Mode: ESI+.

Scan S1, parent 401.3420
    peak 401.341 999 [precursor]
    peak 95.086 306 [C7H11+]
    peak 81.070 301 [C6H9+]
    peak 69.949 276
    peak 383.329 235
    peak 93.070 83 [C7H9+]
    peak 91.055 77 [C7H7+]
    peak 83.086 76 [C6H11+]
    peak 69.945 75
    peak 69.070 74 [C5H9+]
    peak 55.055 73 [C4H7+]
    peak 105.070 66 [C8H9+]
    peak 57.071 66 [C4H9+]
    peak 119.085 65 [C9H11+]
    peak 85.102 65 [C6H13+]
    peak 67.055 64 [C5H7+]
    peak 109.101 57 [C8H13+]
    peak 131.085 57
    peak 121.101 55
    peak 385.345 53
    peak 161.133 52 [C12H17+]
    peak 175.112 51 [C12H15O+]
    peak 384.331 51
    peak 145.101 49 [C11H13+]
    peak 165.165 46 [C12H21+]
    peak 143.086 46 [C11H11+]
    peak 112.867 41
    peak 96.089 40
ID: Likely formula C27H44O2 ([M+H]+, ion C27H45O2+). (p = 0.86). Elutes at 1.6 min.
Possible structures for C27H44O2 [M+H]+ (probability): 7-Oxocholesterol, CC(C)CCCC(C)C1CCC2C3C(=O)C=C4CC(O)CCC4(C)C3CCC12C 34%; 5.alpha.Cholest-7-ene-3.beta.ol-6-one, CC(C)CCCC(C)C1CCC2C3=CC(=O)C4CC(O)CCC4(C)C3CCC21C 12%; 7-Dehydrocholesterol 5,6-oxide, CC(C)CCCC(C)C1CCC2C3=CC4OC45CC(O)CCC5(C)C3CCC21C 8%; Colestolone, CC(C)CCCC(C)C1CC(=O)C2=C3CCC4CC(O)CCC4(C)C3CCC21C 4%; CC(C)CCCC(C)C1CCC2C3C(C=O)=C4CC(O)CCC4(C)C3CCC12C 4%; not listed 38%

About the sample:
MS platform: Q Exactive Plus
Study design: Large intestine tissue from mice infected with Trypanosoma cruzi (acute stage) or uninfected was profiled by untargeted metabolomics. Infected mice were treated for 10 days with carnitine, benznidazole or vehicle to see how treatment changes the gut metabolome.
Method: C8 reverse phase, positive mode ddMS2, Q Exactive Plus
Run type: blank
Dataset: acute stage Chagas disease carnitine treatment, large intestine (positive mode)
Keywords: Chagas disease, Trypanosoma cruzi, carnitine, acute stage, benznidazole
